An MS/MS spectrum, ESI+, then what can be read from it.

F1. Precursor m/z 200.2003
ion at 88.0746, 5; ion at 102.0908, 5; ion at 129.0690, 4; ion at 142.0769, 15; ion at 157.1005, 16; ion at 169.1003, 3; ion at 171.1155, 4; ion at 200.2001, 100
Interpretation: Ion C12H26NO+, likely [M+H]+ of C12H25NO; structure open. It comes off at 721 s.

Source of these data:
Organism or sample type: Dictyota pinnatifida
MS platform: impact II
Preparation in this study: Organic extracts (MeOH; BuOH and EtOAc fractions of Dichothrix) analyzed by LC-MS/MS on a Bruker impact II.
Project: Sea Urchin Feeding studies
Tags: cyanobacteria, algae, sea urchin, molassamide, dictyol B
MassIVE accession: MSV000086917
